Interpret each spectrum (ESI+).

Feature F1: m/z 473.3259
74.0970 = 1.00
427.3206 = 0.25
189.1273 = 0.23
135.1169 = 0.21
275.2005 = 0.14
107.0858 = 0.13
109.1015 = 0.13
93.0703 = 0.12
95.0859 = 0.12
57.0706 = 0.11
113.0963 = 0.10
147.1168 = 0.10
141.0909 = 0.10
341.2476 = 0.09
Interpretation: Likely formula C29H44O5 ([M+H]+, ion C29H45O5+). (p = 0.77). Retention 9.4 min.
Peak formulas, by exact mass: 57.0706 C4H9+ | 93.0703 C7H9+ | 95.0859 C7H11+ | 107.0858 C8H11+ | 109.1015 C8H13+ | 113.0963 C7H13O+ | 135.1169 C10H15+ | 141.0909 C8H13O2+ | 147.1168 C11H15+ | 189.1273 C13H17O+ | 275.2005 C18H27O2+ | 341.2476 C23H33O2+ | 427.3206 C28H43O3+ (CH2O2 lost)

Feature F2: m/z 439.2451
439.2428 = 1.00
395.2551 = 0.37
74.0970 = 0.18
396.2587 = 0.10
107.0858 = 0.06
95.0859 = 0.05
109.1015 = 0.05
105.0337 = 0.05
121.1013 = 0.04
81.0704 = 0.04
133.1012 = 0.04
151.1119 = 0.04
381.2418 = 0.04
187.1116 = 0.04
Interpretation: Precursor loses CO2 to 395.2551. By mass alone: 151.1119 C10H15O+, 109.1015 C8H13+, 107.0858 C8H11+, 95.0859 C7H11+, 81.0704 C6H9+. No formula scored well. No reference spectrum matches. Retention 9.4 min.

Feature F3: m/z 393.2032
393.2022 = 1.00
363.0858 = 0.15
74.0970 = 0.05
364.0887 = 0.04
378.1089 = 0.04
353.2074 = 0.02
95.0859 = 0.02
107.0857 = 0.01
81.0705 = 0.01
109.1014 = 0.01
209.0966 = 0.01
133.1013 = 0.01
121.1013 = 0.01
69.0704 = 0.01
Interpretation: Ion formula probably C23H30NaO4+. Another ion of the same compound would help confirm this. Retention 9.4 min.

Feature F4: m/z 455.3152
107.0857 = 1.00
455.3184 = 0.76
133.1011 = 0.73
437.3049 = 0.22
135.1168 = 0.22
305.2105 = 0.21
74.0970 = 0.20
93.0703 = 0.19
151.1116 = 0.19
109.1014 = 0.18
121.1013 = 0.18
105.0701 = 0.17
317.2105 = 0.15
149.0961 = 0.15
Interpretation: Likely formula C29H42O4 ([M+H]+, ion C29H43O4+). (p = 0.72). Retention 9.4 min.
Possible structures for C29H42O4 [M+H]+ (probability): 0.07 Antcin A, C=C(CCC(C)C1CCC2C3=C(C(=O)CC21C)C1(C)CCC(=O)C(C)C1CC3)C(C)C(=O)O | 0.04 C=C(C)C1CC(=O)C(C)=C(CCC2C(=C)CCC3C(C)(C)C(=O)CCC23C)C1CCC(=O)O | 0.89 none of these
Peak formulas, by exact mass: 93.0703 C7H9+ | 105.0701 C8H9+ | 107.0857 C8H11+ | 109.1014 C8H13+ | 135.1168 C10H15+ | 149.0961 C10H13O+ | 151.1116 C10H15O+ | 305.2105 C19H29O3+ | 317.2105 C20H29O3+ | 437.3049 C29H41O3+ (H2O lost) | 455.3184 C29H43O4+ precursor

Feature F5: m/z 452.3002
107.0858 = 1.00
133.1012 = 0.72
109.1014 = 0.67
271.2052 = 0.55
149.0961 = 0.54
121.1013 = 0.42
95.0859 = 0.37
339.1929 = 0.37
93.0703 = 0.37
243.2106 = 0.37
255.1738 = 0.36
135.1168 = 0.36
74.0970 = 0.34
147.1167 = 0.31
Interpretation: Ion formula probably C25H42NO6+. (p = 0.83). Retention 9.4 min.
Peak formulas, by exact mass: 93.0703 C7H9+ | 95.0859 C7H11+ | 107.0858 C8H11+ | 109.1014 C8H13+ | 135.1168 C10H15+ | 147.1167 C11H15+ | 149.0961 C10H13O+ | 243.2106 C18H27+ | 271.2052 C19H27O+

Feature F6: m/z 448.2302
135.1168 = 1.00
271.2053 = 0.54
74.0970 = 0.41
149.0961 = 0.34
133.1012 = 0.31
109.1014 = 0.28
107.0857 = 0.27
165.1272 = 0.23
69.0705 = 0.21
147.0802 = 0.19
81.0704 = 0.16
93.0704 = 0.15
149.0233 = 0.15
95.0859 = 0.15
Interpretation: By mass alone: 165.1272 C11H17O+, 149.0961 C10H13O+, 147.0802 C10H11O+, 135.1168 C10H15+, 109.1014 C8H13+, 107.0857 C8H11+, 95.0859 C7H11+, 93.0704 C7H9+, 81.0704 C6H9+, 74.0970 C4H12N+. Ranked ion formulas (unconfirmed): C22H35NNaO7+ 0.18. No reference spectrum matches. Retention 9.4 min.

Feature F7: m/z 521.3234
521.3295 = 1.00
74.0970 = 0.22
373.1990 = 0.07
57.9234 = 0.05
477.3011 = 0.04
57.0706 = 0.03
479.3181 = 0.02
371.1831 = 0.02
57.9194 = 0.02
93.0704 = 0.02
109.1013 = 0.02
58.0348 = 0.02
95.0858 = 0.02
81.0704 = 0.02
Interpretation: By mass alone: 109.1013 C8H13+, 95.0858 C7H11+, 93.0704 C7H9+, 81.0704 C6H9+. No formula scored well. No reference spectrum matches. Retention 9.5 min.

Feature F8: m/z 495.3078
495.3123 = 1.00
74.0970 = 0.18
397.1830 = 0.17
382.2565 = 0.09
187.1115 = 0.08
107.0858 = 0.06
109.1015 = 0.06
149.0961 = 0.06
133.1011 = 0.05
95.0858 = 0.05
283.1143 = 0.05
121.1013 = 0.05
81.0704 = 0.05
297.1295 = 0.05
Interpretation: By mass alone: 149.0961 C10H13O+, 109.1015 C8H13+, 107.0858 C8H11+, 95.0858 C7H11+, 81.0704 C6H9+. No formula scored well. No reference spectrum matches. Retention 9.5 min.

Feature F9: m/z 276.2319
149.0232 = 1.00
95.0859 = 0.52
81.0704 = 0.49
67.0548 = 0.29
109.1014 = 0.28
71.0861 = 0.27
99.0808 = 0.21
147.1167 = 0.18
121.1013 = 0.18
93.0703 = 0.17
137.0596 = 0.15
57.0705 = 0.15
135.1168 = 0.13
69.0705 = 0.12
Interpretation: By mass alone: 147.1167 C11H15+, 135.1168 C10H15+, 109.1014 C8H13+, 99.0808 C6H11O+, 95.0859 C7H11+, 93.0703 C7H9+, 81.0704 C6H9+. No formula scored well. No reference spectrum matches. Retention 9.5 min.

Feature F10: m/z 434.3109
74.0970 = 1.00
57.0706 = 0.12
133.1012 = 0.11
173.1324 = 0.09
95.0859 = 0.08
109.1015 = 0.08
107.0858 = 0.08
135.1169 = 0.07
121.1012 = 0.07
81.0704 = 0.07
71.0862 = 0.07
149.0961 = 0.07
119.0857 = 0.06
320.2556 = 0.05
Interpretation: Composition C22H44NO7+; not identified further. A better scan would help confirm this. (p = 0.92). Retention 9.5 min.
Possible structures (probability): 0.07 Agaric Acid, CCCCCCCCCCCCCCCCC(C(=O)O)C(O)(CC(=O)O)C(=O)O as [M+NH4]+ | 0.03 CCCCCCCCCCCCCCCC(=O)NC(=O)C(O)C(O)C(O)C(O)CO as [M+H]+ | 0.90 none of these
Peak formulas, by exact mass: 57.0706 C4H9+ | 71.0862 C5H11+ | 74.0970 C4H12N+ | 81.0704 C6H9+ | 95.0859 C7H11+ | 107.0858 C8H11+ | 109.1015 C8H13+ | 119.0857 C9H11+ | 135.1169 C10H15+ | 149.0961 C10H13O+ | 173.1324 C13H17+

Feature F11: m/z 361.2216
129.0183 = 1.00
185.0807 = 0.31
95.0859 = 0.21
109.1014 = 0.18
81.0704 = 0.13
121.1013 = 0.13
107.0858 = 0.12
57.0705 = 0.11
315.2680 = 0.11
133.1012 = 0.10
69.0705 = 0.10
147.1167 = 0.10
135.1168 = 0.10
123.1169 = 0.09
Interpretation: Tentatively Tributyl citrate, CCCCOC(=O)CC(O)(CC(=O)OCCCC)C(=O)OCCCC (C18H32O7, [M+H]+). (p = 0.58). Retention 9.5 min.
Possible structures for C18H32O7 [M+H]+ (probability): 0.58 Tributyl citrate, CCCCOC(=O)CC(O)(CC(=O)OCCCC)C(=O)OCCCC | 0.06 tris(2-methylpropyl) 2-hydroxypropane-1,2,3-tricarboxylate, CC(C)COC(=O)CC(O)(CC(=O)OCC(C)C)C(=O)OCC(C)C | 0.03 CCCCCCOC(=O)CC(O)(CC(=O)OCCCCCC)C(=O)O | 0.33 none of these
Peak formulas, by exact mass: 57.0705 C4H9+ | 69.0705 C5H9+ | 81.0704 C6H9+ | 95.0859 C7H11+ | 107.0858 C8H11+ | 109.1014 C8H13+ | 123.1169 C9H15+ | 129.0183 C5H5O4+ | 135.1168 C10H15+ | 147.1167 C11H15+ | 185.0807 C9H13O4+

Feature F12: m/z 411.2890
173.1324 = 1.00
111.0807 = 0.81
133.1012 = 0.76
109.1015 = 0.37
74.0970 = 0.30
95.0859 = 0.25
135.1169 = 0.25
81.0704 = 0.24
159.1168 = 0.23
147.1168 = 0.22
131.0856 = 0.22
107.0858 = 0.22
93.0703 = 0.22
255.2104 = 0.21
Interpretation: Likely formula C27H38O3 ([M+H]+, ion C27H39O3+). (p = 0.80). Retention 9.5 min.
Peak formulas, by exact mass: 81.0704 C6H9+ | 93.0703 C7H9+ | 95.0859 C7H11+ | 107.0858 C8H11+ | 109.1015 C8H13+ | 111.0807 C7H11O+ | 131.0856 C10H11+ | 135.1169 C10H15+ | 147.1168 C11H15+ | 159.1168 C12H15+ | 173.1324 C13H17+ | 255.2104 C19H27+

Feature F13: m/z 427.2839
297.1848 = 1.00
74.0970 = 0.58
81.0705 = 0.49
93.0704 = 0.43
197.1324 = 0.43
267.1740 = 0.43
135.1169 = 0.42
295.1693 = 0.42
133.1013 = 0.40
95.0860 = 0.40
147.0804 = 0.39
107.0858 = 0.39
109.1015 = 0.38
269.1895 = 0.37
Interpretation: Ion formula probably C27H39O4+. (p = 0.57). Retention 9.5 min.
Peak formulas, by exact mass: 81.0705 C6H9+ | 93.0704 C7H9+ | 95.0860 C7H11+ | 107.0858 C8H11+ | 109.1015 C8H13+ | 135.1169 C10H15+ | 147.0804 C10H11O+ | 197.1324 C15H17+ | 267.1740 C19H23O+ | 269.1895 C19H25O+ | 295.1693 C20H23O2+ | 297.1848 C20H25O2+

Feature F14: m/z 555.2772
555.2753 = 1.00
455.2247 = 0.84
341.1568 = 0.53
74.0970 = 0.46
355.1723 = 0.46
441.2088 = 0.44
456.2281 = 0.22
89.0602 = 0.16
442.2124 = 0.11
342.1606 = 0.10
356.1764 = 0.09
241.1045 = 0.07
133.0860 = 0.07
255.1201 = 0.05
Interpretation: Likely formula C26H44O11 ([M+Na]+, ion C26H44NaO11+). Another ion of the same compound would help confirm this. (p = 0.72). Retention 9.5 min.
Peak formulas, by exact mass: 89.0602 C4H9O2+ | 241.1045 C10H18NaO5+ | 255.1201 C11H20NaO5+ | 341.1568 C15H26NaO7+ | 355.1723 C16H28NaO7+ | 441.2088 C20H34NaO9+ | 455.2247 C21H36NaO9+ | 555.2753 C26H44NaO11+ precursor

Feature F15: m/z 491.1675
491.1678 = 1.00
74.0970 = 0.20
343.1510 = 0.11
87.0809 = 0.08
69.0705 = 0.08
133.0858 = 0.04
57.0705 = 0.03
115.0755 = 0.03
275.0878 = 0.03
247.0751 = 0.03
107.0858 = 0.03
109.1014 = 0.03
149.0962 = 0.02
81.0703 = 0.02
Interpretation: By mass alone: 149.0962 C10H13O+, 115.0755 C6H11O2+, 109.1014 C8H13+, 107.0858 C8H11+, 87.0809 C5H11O+, 81.0703 C6H9+, 74.0970 C4H12N+. No formula scored well. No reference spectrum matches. Retention 9.5 min.

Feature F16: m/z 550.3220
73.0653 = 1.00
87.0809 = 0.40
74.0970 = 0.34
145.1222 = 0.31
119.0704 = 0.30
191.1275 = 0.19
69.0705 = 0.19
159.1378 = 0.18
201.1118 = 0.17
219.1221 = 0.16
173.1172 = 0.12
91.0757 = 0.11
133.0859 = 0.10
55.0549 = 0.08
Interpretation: Ion formula probably C26H48NO11+. (p = 0.77). Retention 9.5 min.
Peak formulas, by exact mass: 55.0549 C4H7+ | 69.0705 C5H9+ | 73.0653 C4H9O+ | 87.0809 C5H11O+ | 91.0757 C4H11O2+ | 119.0704 C5H11O3+ | 145.1222 C8H17O2+ | 159.1378 C9H19O2+ | 173.1172 C9H17O3+ | 191.1275 C9H19O4+ | 201.1118 C10H17O4+ | 219.1221 C10H19O5+

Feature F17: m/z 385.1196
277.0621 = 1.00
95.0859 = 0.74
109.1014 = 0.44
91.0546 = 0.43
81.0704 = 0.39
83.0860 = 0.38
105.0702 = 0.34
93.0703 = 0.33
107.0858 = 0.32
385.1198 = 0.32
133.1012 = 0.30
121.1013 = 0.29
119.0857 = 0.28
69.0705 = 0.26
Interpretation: By mass alone: 119.0857 C9H11+, 109.1014 C8H13+, 107.0858 C8H11+, 105.0702 C8H9+, 95.0859 C7H11+, 93.0703 C7H9+, 91.0546 C7H7+, 83.0860 C6H11+, 81.0704 C6H9+. Ranked ion formulas (unconfirmed): C21H22O5P+ 0.13. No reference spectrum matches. Retention 9.5 min.

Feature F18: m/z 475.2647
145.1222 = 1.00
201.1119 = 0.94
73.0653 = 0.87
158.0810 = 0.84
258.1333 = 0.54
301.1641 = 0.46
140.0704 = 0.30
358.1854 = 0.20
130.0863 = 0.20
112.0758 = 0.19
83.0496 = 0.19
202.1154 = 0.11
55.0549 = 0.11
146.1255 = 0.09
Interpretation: Ranked ion formulas (unconfirmed): C22H39N2O9+ 0.60. Under C22H39N2O9+: peaks explained: 358.1854 C17H28NO7+, 301.1641 C15H25O6+, 258.1333 C12H20NO5+, 201.1119 C10H17O4+, 158.0810 C7H12NO3+, 145.1222 C8H17O2+, 140.0704 C7H10NO2+, 130.0863 C6H12NO2+, 112.0758 C6H10NO+, 83.0496 C5H7O+, 73.0653 C4H9O+, 55.0549 C4H7+. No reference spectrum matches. Retention 9.5 min.

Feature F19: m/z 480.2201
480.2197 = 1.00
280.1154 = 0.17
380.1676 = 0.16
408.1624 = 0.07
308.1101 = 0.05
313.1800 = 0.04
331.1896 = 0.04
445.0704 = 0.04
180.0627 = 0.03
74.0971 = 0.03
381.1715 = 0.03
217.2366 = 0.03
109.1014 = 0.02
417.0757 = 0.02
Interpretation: By mass alone: 109.1014 C8H13+. No formula scored well. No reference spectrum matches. Retention 9.5 min.

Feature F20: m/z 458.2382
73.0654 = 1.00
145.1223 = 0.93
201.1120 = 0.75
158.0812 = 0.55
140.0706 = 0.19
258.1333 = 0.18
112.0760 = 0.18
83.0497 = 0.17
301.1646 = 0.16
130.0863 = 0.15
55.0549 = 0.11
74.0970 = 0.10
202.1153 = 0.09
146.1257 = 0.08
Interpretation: Ion formula probably C22H36NO9+. (p = 0.65). Retention 9.5 min.
Peak formulas, by exact mass: 55.0549 C4H7+ | 73.0654 C4H9O+ | 74.0970 C4H12N+ | 83.0497 C5H7O+ | 112.0760 C6H10NO+ | 130.0863 C6H12NO2+ | 140.0706 C7H10NO2+ | 145.1223 C8H17O2+ | 158.0812 C7H12NO3+ | 201.1120 C10H17O4+ | 258.1333 C12H20NO5+ | 301.1646 C15H25O6+

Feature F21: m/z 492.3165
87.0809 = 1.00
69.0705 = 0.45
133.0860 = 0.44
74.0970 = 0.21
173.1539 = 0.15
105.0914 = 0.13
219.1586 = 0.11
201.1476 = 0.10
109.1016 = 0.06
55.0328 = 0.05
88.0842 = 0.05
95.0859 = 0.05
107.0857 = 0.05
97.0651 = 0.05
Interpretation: By mass alone: 173.1539 C10H21O2+, 109.1016 C8H13+, 105.0914 C5H13O2+, 95.0859 C7H11+, 87.0809 C5H11O+. No formula scored well. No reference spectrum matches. Retention 9.5 min.

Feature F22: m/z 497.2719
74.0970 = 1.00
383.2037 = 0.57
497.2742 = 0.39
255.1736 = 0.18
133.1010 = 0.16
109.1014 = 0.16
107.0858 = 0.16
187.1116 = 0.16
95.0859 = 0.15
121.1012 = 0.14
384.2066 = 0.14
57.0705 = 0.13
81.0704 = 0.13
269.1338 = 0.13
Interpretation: By mass alone: 109.1014 C8H13+, 107.0858 C8H11+, 95.0859 C7H11+, 81.0704 C6H9+, 74.0970 C4H12N+. No formula scored well. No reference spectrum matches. Retention 9.5 min.

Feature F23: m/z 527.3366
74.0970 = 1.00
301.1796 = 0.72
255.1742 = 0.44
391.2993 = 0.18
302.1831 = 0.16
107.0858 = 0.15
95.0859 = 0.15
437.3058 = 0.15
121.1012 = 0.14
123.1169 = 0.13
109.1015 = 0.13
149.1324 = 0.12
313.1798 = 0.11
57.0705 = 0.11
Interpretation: Likely formula C32H46O6 ([M+H]+, ion C32H47O6+). (p = 0.85). Retention 9.5 min.
Peak formulas, by exact mass: 57.0705 C4H9+ | 95.0859 C7H11+ | 107.0858 C8H11+ | 109.1015 C8H13+ | 123.1169 C9H15+ | 149.1324 C11H17+ | 255.1742 C18H23O+ | 301.1796 C19H25O3+ | 313.1798 C20H25O3+ | 391.2993 C28H39O+ | 437.3058 C29H41O3+ (C3H6O3 lost)

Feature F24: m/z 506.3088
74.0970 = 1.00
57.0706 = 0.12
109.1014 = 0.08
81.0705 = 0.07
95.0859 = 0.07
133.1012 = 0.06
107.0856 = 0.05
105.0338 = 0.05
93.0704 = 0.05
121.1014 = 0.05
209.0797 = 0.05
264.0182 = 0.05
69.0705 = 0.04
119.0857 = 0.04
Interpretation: By mass alone: 109.1014 C8H13+, 107.0856 C8H11+, 95.0859 C7H11+, 93.0704 C7H9+. No formula scored well. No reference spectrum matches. Retention 9.5 min.

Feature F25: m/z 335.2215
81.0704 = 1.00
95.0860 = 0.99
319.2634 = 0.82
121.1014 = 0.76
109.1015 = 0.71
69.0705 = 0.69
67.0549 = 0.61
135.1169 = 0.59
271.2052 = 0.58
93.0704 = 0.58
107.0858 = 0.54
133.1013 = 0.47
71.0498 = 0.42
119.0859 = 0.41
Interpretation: Likely formula C20H30O4 ([M+H]+, ion C20H31O4+). (p = 0.84). Retention 9.5 min.
Peak formulas, by exact mass: 67.0549 C5H7+ | 69.0705 C5H9+ | 71.0498 C4H7O+ | 81.0704 C6H9+ | 93.0704 C7H9+ | 95.0860 C7H11+ | 107.0858 C8H11+ | 109.1015 C8H13+ | 119.0859 C9H11+ | 135.1169 C10H15+ | 271.2052 C19H27O+ (CH2O2 + H2O lost)

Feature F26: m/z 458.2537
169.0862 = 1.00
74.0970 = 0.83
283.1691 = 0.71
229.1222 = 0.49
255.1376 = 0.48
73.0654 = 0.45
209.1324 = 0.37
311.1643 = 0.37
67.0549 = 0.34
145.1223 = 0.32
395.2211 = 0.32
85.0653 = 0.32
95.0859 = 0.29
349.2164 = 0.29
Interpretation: Ion formula probably C26H36NO6+. (p = 0.65). Retention 9.6 min.
Peak formulas, by exact mass: 67.0549 C5H7+ | 73.0654 C4H9O+ | 85.0653 C5H9O+ | 95.0859 C7H11+ | 145.1223 C8H17O2+ | 169.0862 C9H13O3+ | 209.1324 C16H17+ | 229.1222 C15H17O2+ | 255.1376 C17H19O2+ | 283.1691 C19H23O2+ | 311.1643 C20H23O3+ | 349.2164 C24H29O2+ | 395.2211 C25H31O4+ (CH5NO2 lost)

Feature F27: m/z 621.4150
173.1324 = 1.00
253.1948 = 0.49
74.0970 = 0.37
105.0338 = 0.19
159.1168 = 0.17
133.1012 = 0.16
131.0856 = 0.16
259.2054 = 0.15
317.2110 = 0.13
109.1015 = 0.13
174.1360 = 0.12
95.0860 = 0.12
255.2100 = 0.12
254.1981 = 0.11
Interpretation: By mass alone: 173.1324 C13H17+, 159.1168 C12H15+, 131.0856 C10H11+, 109.1015 C8H13+, 95.0860 C7H11+. No formula scored well. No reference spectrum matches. Retention 9.6 min.

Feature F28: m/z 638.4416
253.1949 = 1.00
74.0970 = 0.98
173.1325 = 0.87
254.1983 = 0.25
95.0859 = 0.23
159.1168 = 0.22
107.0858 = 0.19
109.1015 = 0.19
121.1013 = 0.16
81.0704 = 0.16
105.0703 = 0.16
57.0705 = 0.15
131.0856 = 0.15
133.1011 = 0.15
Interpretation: By mass alone: 173.1325 C13H17+, 159.1168 C12H15+, 131.0856 C10H11+, 109.1015 C8H13+, 107.0858 C8H11+, 105.0703 C8H9+, 95.0859 C7H11+, 81.0704 C6H9+. No formula scored well. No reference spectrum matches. Retention 9.6 min.

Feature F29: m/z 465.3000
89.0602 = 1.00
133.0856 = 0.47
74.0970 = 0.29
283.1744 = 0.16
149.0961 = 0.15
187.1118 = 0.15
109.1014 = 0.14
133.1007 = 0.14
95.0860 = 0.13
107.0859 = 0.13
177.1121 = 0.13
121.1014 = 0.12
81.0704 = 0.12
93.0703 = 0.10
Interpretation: Ion formula probably C30H41O4+. (p = 0.85). Retention 9.6 min.
Peak formulas, by exact mass: 81.0704 C6H9+ | 93.0703 C7H9+ | 95.0860 C7H11+ | 107.0859 C8H11+ | 109.1014 C8H13+ | 149.0961 C10H13O+ | 187.1118 C13H15O+

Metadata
Source given for the study: environmental samples
Instrument: Q Exactive HF
Study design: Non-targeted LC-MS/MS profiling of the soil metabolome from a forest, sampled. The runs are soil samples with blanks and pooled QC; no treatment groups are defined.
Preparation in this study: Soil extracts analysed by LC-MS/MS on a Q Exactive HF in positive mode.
Setting: forest
Material: forest soil
Method: positive mode LC-MS/MS, Q Exactive HF
Title: Tuebingen Forest Soil Meta-Metabolome
